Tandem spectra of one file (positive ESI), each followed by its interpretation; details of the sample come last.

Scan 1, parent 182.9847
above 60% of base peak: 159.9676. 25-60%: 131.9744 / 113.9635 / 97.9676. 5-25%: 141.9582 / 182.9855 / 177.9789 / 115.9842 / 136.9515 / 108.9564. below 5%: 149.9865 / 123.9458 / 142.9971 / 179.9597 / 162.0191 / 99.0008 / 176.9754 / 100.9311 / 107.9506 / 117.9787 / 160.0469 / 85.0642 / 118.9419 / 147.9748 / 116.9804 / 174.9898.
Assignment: Reads as inorganic or metal-containing ion. Confidence 0.80. Retention 36 s.

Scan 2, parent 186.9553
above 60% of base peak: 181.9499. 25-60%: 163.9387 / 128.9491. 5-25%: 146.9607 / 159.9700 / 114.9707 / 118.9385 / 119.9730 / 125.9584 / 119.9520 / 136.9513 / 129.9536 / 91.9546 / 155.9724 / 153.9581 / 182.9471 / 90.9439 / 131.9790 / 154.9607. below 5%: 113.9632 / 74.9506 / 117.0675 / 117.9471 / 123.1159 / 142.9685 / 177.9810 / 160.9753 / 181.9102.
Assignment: Reads as inorganic or metal-containing ion. Confidence 0.80. Retention 32 s.

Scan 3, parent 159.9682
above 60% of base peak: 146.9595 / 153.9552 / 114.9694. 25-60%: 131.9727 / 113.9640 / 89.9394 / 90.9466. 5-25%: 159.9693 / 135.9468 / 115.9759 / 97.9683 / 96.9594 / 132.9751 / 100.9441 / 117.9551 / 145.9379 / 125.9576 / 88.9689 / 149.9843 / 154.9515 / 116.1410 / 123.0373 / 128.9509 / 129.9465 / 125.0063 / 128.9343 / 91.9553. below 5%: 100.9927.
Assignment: Reads as inorganic or metal-containing ion. Confidence 0.80. Retention 36 s.

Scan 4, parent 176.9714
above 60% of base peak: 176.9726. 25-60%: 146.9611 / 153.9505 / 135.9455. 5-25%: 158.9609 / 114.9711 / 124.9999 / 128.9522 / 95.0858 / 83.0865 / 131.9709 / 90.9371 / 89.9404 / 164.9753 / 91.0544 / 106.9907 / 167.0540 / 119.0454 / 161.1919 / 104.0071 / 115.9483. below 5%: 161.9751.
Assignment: Neutral losses: H2O to 158.9609, CH2O to 146.9611. Formula: undetermined. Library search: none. Retention 33 s.

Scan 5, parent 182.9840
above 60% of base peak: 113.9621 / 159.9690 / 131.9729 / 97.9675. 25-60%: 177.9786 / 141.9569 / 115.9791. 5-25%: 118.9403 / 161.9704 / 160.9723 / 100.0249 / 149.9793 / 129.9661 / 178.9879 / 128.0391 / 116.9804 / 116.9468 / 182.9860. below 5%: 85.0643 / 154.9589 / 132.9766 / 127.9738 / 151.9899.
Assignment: Reads as inorganic or metal-containing ion. Confidence 0.80. Retention 34 s.

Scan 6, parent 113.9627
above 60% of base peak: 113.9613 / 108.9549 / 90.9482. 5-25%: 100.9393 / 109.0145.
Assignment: Probably not a sample metabolite as such: iron adduct ion, FeC2H4NO+. Confidence 0.96. Retention 37 s.

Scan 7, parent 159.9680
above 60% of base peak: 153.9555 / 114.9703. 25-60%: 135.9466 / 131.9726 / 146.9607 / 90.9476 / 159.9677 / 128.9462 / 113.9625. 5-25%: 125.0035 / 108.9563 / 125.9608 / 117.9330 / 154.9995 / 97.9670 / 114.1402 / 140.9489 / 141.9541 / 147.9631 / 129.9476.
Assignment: Reads as inorganic or metal-containing ion. Confidence 0.80. Retention 34 s.

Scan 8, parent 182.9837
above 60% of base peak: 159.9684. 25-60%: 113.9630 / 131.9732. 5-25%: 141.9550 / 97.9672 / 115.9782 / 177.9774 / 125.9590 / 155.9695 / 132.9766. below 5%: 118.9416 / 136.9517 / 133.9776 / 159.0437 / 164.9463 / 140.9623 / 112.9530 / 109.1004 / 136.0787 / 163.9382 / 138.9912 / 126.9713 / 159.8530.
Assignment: Reads as inorganic or metal-containing ion. Confidence 0.80. Retention 33 s.

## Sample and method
Acquired on: maXis
Study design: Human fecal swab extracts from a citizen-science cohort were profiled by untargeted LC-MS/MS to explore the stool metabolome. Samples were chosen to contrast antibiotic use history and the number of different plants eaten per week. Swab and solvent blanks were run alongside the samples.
Run type: blank
Title: AMG 500 09202016
